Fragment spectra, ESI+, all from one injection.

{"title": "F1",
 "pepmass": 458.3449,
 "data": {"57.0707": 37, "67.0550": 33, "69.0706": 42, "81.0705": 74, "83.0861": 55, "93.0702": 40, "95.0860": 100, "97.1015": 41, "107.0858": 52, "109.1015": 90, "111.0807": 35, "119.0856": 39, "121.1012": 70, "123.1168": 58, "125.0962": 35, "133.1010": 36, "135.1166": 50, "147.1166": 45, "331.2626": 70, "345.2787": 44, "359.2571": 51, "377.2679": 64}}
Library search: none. No formula scored well. Small ions: 123.1168 C9H15+, 119.0856 C9H11+, 111.0807 C7H11O+, 109.1015 C8H13+, 107.0858 C8H11+, 97.1015 C7H13+, 95.0860 C7H11+, 93.0702 C7H9+, 83.0861 C6H11+, 81.0705 C6H9+, 69.0706 C5H9+, 67.0550 C5H7+, 57.0707 C4H9+. Retention time: 12.1 min.

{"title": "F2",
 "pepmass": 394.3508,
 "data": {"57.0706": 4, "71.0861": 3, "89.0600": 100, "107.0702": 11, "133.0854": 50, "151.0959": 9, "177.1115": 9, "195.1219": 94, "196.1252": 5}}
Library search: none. No formula scored well. Small ions: 107.0702 C4H11O3+, 89.0600 C4H9O2+. Retention time: 12.1 min.

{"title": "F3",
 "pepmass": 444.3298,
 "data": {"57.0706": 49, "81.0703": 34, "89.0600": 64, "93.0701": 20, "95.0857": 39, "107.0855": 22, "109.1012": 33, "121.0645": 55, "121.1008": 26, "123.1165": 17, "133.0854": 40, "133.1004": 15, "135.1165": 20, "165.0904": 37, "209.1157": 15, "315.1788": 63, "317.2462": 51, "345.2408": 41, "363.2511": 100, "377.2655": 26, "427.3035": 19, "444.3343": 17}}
Tentative composition C24H46NO6+. This scan alone may not settle the call. Retention time: 12.2 min.

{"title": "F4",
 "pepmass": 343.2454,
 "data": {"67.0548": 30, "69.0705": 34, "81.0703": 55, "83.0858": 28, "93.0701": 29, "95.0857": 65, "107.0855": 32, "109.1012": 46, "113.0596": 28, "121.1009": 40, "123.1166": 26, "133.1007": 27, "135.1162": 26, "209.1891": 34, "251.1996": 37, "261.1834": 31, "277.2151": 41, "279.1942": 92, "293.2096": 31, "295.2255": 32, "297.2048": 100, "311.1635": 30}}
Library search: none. No formula scored well. Losses from the precursor: C2H6O to 297.2048. Small ions: 109.1012 C8H13+, 107.0855 C8H11+, 95.0857 C7H11+, 93.0701 C7H9+, 83.0858 C6H11+, 81.0703 C6H9+, 69.0705 C5H9+, 67.0548 C5H7+. Retention time: 12.2 min.

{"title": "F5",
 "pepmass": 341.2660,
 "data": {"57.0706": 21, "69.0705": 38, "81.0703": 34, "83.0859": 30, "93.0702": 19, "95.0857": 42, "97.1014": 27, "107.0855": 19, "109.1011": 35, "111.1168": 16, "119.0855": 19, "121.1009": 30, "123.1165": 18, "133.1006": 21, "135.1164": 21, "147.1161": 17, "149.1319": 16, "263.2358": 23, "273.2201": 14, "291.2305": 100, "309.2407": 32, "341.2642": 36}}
C18H38NaO4+; most likely C18H38O4 as [M+Na]+. No structure assigned. Likely class: Organooxygen compounds. This ion alone may not settle the call. Estimated probability 0.82. Retention time: 12.2 min.
Fragment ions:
341.2642: precursor
309.2407: C17H34NaO3+ (loss of CH4O)
263.2358: C16H32NaO+ (loss of C2H6O3)
123.1165: C9H15+
119.0855: C9H11+
111.1168: C8H15+
109.1011: C8H13+
107.0855: C8H11+
97.1014: C7H13+
95.0857: C7H11+
93.0702: C7H9+
83.0859: C6H11+
81.0703: C6H9+
69.0705: C5H9+
57.0706: C4H9+

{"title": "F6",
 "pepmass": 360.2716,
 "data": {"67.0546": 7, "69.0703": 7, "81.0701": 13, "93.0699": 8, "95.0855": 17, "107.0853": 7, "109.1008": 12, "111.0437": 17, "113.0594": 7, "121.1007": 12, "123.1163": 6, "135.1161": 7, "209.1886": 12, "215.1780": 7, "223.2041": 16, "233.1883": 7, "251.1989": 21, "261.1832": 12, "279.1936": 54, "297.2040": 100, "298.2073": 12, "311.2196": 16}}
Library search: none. No formula scored well. Small ions: 95.0855 C7H11+, 93.0699 C7H9+, 81.0701 C6H9+, 69.0703 C5H9+, 67.0546 C5H7+. Retention time: 12.2 min.

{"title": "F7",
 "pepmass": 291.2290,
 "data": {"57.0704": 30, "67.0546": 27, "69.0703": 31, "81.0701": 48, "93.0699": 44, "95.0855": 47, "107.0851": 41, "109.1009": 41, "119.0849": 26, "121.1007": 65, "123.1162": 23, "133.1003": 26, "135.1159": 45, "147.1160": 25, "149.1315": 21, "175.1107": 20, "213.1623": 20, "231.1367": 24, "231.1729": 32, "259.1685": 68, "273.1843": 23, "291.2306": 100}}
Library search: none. No formula scored well. Small ions: 95.0855 C7H11+, 81.0701 C6H9+, 69.0703 C5H9+, 67.0546 C5H7+, 57.0704 C4H9+. Retention time: 12.2 min.

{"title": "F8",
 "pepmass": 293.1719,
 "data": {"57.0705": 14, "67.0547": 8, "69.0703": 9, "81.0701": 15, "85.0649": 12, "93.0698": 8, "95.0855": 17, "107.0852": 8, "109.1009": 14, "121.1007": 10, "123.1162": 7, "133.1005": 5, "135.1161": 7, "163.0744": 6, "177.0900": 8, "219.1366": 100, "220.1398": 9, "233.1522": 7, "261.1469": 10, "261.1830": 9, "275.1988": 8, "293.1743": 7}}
C15H26NaO4+; most likely C15H26O4 as [M+Na]+. No structure assigned. Estimated probability 0.79. Retention time: 12.2 min.
Fragment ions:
293.1743: precursor
261.1469: C14H22NaO3+ (loss of CH4O)
233.1522: C13H22NaO2+ (loss of C2H4O2)
219.1366: C12H20NaO2+ (loss of C3H6O2)
177.0900: C9H14NaO2+
163.0744: C8H12NaO2+
109.1009: C8H13+
107.0852: C8H11+
95.0855: C7H11+
93.0698: C7H9+
85.0649: C5H9O+
81.0701: C6H9+
69.0703: C5H9+
67.0547: C5H7+
57.0705: C4H9+

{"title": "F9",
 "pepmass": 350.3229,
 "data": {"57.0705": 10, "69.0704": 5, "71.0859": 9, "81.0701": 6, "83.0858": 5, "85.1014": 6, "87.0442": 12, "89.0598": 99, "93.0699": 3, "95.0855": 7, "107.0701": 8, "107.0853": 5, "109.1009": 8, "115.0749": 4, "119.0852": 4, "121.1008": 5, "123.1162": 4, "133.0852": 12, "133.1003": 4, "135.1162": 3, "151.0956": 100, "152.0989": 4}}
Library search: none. No formula scored well. Small ions: 107.0701 C4H11O3+, 95.0855 C7H11+, 89.0598 C4H9O2+, 87.0442 C4H7O2+, 85.1014 C6H13+, 81.0701 C6H9+, 71.0859 C5H11+, 57.0705 C4H9+. Retention time: 12.2 min.

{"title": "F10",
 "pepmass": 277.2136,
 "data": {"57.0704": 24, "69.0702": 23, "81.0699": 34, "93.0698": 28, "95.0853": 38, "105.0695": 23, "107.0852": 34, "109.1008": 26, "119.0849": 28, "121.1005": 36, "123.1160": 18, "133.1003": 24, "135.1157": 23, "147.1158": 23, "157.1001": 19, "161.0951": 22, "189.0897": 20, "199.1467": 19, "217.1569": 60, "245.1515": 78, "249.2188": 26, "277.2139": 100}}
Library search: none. No formula scored well. Losses from the precursor: CO to 249.2188. Small ions: 95.0853 C7H11+, 81.0699 C6H9+, 69.0702 C5H9+, 57.0704 C4H9+. Retention time: 12.2 min.

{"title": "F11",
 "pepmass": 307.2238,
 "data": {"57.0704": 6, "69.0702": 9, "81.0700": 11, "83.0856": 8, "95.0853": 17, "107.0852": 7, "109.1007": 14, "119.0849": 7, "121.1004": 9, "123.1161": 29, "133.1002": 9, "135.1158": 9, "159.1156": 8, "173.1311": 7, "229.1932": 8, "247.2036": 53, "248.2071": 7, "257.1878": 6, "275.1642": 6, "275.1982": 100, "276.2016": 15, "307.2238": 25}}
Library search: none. No formula scored well. Losses from the precursor: CH4O to 275.1982, C2H4O2 to 247.2036. Small ions: 95.0853 C7H11+, 83.0856 C6H11+, 81.0700 C6H9+, 69.0702 C5H9+, 57.0704 C4H9+. Retention time: 12.2 min.

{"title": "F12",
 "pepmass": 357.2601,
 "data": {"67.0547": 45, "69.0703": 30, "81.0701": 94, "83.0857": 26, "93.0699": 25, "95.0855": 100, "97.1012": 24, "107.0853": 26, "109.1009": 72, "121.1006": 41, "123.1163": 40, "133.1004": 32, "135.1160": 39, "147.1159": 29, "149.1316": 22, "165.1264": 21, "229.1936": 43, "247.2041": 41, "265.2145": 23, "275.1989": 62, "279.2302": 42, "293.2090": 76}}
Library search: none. No formula scored well. Small ions: 97.1012 C7H13+, 95.0855 C7H11+, 93.0699 C7H9+, 83.0857 C6H11+, 81.0701 C6H9+, 69.0703 C5H9+, 67.0547 C5H7+. Retention time: 12.2 min.

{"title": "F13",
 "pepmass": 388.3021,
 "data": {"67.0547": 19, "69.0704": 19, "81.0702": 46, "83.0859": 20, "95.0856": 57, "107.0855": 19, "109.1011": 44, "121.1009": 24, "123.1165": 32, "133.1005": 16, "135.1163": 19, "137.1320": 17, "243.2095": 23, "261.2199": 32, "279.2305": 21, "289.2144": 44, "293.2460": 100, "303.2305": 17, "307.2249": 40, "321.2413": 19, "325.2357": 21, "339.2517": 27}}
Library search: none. No formula scored well. Small ions: 109.1011 C8H13+, 107.0855 C8H11+, 95.0856 C7H11+, 83.0859 C6H11+, 81.0702 C6H9+, 69.0704 C5H9+, 67.0547 C5H7+. Retention time: 12.2 min.

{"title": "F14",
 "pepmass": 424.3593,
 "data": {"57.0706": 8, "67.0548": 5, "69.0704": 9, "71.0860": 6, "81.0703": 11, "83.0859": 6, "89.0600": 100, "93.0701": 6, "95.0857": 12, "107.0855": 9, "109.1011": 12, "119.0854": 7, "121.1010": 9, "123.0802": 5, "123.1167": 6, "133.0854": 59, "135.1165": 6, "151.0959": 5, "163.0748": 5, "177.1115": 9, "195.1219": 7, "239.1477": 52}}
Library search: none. No formula scored well. Small ions: 109.1011 C8H13+, 107.0855 C8H11+, 95.0857 C7H11+, 93.0701 C7H9+, 89.0600 C4H9O2+, 83.0859 C6H11+, 81.0703 C6H9+, 71.0860 C5H11+, 69.0704 C5H9+, 67.0548 C5H7+, 57.0706 C4H9+. Retention time: 12.2 min.

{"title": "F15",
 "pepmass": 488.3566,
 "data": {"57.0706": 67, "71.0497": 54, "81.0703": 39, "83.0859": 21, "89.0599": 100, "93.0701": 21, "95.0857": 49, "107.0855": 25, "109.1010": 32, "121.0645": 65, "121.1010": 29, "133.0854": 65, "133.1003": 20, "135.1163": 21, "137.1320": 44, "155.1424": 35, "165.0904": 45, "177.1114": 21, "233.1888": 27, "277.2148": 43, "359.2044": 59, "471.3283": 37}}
Likely CC(C)(C)CC(C)(C)c1ccc(OCCOCCOCCOCCOCCOCCO)cc1 (C26H46O7, [M+NH4]+). Likely class: Benzene and substituted derivatives. This scan alone may not settle the call. Estimated probability 0.72. Retention time: 12.2 min.
Fragment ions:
121.0645: C8H9O+
109.1010: C8H13+
107.0855: C8H11+
95.0857: C7H11+
93.0701: C7H9+
83.0859: C6H11+
81.0703: C6H9+
71.0497: C4H7O+
57.0706: C4H9+
Structure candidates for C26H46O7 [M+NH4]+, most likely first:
CC(C)(C)CC(C)(C)c1ccc(OCCOCCOCCOCCOCCOCCO)cc1 (0.72)
not listed (0.28)

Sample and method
Source given for the study: environmental samples
Study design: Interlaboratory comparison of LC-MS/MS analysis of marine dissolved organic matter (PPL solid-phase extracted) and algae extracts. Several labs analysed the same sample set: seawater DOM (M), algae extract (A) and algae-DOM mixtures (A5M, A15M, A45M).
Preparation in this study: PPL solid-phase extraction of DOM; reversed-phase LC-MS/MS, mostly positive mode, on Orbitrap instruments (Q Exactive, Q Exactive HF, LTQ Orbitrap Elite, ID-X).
This injection: extract: PPL solid-phase extraction; material: marine dissolved organic matter, PPL extract; method: laboratory 12
Title: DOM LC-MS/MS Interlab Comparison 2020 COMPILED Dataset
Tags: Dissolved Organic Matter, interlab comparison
